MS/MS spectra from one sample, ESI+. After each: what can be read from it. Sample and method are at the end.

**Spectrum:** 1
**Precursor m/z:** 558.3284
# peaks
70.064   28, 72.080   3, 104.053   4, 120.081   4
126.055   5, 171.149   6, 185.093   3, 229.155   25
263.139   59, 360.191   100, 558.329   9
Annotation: Assigned ions: 360.191 C19H26N3O4+, 263.139 C14H19N2O3+, 229.155 C11H21N2O3+, 171.149 C9H19N2O+, 126.055 C6H8NO2+, 70.064 C4H8N+. [M+H]+ of C29H43N5O6; a weak lead is CC(C)C(N)C(=O)NC(C(=O)N1CCCC1C(=O)N1CCCC1C(=O)NC(Cc1ccccc1)C(=O)O)C(C)C or something close to it. Likely class: Polypeptides. Observed at 4.6 min.
Chance of each structure for C29H43N5O6 [M+H]+: 57% CC(C)C(N)C(=O)NC(C(=O)N1CCCC1C(=O)N1CCCC1C(=O)NC(Cc1ccccc1)C(=O)O)C(C)C; 43% none of these

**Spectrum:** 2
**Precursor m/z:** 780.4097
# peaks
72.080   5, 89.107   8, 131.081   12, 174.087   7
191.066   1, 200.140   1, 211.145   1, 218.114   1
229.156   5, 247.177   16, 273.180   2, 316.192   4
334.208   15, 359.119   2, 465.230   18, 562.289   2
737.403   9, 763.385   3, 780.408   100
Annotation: Losses from the precursor: NH3 to 763.385, HNCO to 737.403. Peaks explained: 247.177 C10H23N4O3+, 131.081 C5H11N2O2+. Ion C31H58N9O14+, likely [M+H]+ of C31H57N9O14; structure open. Observed at 4.6 min.

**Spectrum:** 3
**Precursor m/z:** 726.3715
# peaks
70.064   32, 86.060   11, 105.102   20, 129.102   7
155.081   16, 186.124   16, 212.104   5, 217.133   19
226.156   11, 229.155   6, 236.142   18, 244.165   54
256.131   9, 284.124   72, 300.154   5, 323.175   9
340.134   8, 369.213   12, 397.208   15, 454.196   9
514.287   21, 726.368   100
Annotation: By mass alone: 105.102 C4H13N2O+, 86.060 C4H8NO+, 70.064 C4H8N+. Often a marker: 70.064 (proline immonium); isomers are possible. Observed at 4.6 min.

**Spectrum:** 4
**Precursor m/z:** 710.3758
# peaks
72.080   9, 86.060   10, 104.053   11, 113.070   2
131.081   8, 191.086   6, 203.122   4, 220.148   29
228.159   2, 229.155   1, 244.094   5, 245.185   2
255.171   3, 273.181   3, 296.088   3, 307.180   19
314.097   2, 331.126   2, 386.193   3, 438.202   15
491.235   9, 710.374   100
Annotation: Peaks explained: 438.202 C16H32N5O7S+, 220.148 C9H22N3OS+, 131.081 C5H11N2O2+, 104.053 C4H10NS+, 86.060 C4H8NO+, 72.080 C4H10N+. Ion C29H56N7O11S+, likely [M+H]+ of C29H55N7O11S; structure open. Observed at 4.7 min.

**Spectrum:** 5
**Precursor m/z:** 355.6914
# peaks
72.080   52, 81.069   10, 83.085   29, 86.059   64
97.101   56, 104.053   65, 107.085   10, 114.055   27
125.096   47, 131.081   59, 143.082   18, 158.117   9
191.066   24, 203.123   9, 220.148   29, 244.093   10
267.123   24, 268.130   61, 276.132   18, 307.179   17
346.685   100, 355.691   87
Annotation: By mass alone: 97.101 C7H13+, 86.059 C4H8NO+, 72.080 C4H10N+. Observed at 4.7 min.

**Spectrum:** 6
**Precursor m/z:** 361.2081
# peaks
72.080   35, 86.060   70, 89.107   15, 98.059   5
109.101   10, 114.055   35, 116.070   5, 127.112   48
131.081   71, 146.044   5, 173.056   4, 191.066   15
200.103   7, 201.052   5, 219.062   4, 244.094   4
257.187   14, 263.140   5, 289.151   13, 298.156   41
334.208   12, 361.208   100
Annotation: Tentative composition C15H29N4O6+. The call may need more than this one scan. Observed at 4.7 min.
Chance of each structure for C15H28N4O6 [M+H]+: 13% Ile-Gln-Thr, CCC(C)C(N)C(=O)NC(CCC(N)=O)C(=O)NC(C(=O)O)C(C)O; 4% Leu-Gln-Thr, CC(C)CC(N)C(=O)NC(CCC(N)=O)C(=O)NC(C(=O)O)C(C)O; 83% none of these

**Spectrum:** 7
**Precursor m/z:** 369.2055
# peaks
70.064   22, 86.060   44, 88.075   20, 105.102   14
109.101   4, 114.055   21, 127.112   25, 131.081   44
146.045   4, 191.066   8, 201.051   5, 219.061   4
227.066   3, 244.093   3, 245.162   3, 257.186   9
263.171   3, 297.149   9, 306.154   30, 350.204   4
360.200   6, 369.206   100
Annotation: By mass alone: 88.075 C4H10NO+, 86.060 C4H8NO+, 70.064 C4H8N+. Often a marker: 70.064 (proline immonium); isomers are possible. Observed at 4.8 min.

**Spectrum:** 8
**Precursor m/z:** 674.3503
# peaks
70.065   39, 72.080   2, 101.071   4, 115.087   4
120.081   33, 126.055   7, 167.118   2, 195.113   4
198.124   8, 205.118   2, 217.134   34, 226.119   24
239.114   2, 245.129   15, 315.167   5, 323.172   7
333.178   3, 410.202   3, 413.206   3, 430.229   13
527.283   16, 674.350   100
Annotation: Fragment formulas: 217.134 C13H17N2O+, 70.065 C4H8N+. Likely CC(C)C(NC(=O)C(CO)NC(=O)C(CCC(N)=O)NC(=O)C1CCCN1C(=O)C1CCCN1C(=O)C(N)Cc1ccccc1)C(=O)O or a close isomer (C32H47N7O9, [M+H]+). Likely class: Polypeptides. Observed at 4.9 min.
Chance of each structure for C32H47N7O9 [M+H]+: 76% CC(C)C(NC(=O)C(CO)NC(=O)C(CCC(N)=O)NC(=O)C1CCCN1C(=O)C1CCCN1C(=O)C(N)Cc1ccccc1)C(=O)O; 24% none of these

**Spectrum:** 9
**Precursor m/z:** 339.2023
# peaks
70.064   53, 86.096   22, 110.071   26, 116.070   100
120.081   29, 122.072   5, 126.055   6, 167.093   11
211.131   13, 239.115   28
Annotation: By mass alone: 116.070 C5H10NO2+, 86.096 C5H12N+, 70.064 C4H8N+. Often a marker: 86.096 (leucine or isoleucine immonium), 70.064 (proline immonium); isomers are possible. Candidate ion formulas, none certain: C16H27N4O4+, score 0.38. Observed at 4.9 min.

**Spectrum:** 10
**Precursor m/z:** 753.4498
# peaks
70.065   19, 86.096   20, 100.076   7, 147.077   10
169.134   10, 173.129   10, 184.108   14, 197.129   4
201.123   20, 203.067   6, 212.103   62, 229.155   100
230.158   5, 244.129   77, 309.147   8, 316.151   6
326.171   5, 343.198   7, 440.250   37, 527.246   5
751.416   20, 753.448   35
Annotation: Ion C35H61N8O10+, likely [M+H]+ of C35H60N8O10; structure open. Likely class: Polypeptides. Observed at 4.9 min.

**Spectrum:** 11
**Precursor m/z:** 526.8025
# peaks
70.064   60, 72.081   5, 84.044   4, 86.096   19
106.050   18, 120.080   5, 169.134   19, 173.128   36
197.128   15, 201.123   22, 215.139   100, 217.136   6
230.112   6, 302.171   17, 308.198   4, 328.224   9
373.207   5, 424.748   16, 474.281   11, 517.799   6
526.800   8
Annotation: By mass alone: 106.050 C3H8NO3+, 86.096 C5H12N+, 70.064 C4H8N+. Often a marker: 86.096 (leucine or isoleucine immonium), 70.064 (proline immonium); isomers are possible. Observed at 5.0 min.

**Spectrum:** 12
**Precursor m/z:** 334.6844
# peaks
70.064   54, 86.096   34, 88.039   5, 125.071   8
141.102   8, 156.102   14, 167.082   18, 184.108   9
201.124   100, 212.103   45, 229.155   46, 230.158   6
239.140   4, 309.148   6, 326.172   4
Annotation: By mass alone: 86.096 C5H12N+, 70.064 C4H8N+. Often a marker: 86.096 (leucine or isoleucine immonium), 70.064 (proline immonium); isomers are possible. Observed at 5.0 min.

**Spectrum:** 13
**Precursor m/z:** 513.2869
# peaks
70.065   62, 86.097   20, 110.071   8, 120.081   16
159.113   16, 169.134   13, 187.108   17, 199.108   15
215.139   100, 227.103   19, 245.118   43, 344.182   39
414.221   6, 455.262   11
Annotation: By mass alone: 120.081 C8H10N+, 86.097 C5H12N+, 70.065 C4H8N+. Often a marker: 120.081 (phenylalanine immonium), 86.097 (leucine or isoleucine immonium), 70.065 (proline immonium); isomers are possible. Observed at 5.0 min.

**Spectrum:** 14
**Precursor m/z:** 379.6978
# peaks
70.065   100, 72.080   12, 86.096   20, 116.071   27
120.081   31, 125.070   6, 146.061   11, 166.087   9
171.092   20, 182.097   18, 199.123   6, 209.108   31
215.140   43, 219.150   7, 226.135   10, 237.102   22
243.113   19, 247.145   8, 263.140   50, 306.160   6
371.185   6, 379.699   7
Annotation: By mass alone: 120.081 C8H10N+, 116.071 C5H10NO2+, 70.065 C4H8N+. Often a marker: 120.081 (phenylalanine immonium), 70.065 (proline immonium); isomers are possible. Observed at 5.1 min.

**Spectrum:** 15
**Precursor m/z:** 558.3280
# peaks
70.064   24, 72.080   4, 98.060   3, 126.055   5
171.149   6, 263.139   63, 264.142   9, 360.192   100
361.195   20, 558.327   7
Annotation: Fragment formulas: 360.192 C19H26N3O4+, 263.139 C14H19N2O3+. Likely CC(C)C(N)C(=O)NC(C(=O)N1CCCC1C(=O)N1CCCC1C(=O)NC(Cc1ccccc1)C(=O)O)C(C)C or a close isomer (C29H43N5O6, [M+H]+). Likely class: Polypeptides. Observed at 5.1 min.
Chance of each structure for C29H43N5O6 [M+H]+: 79% CC(C)C(N)C(=O)NC(C(=O)N1CCCC1C(=O)N1CCCC1C(=O)NC(Cc1ccccc1)C(=O)O)C(C)C; 21% none of these

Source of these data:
Source: Burkholderia dolosa
Mass spectrometer: impact II
Medium: LB
Time: 48 h
Extract: solid-phase extraction
Strain: AU0645
Project: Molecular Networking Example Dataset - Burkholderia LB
Tags: Burkholderia, ornibactin
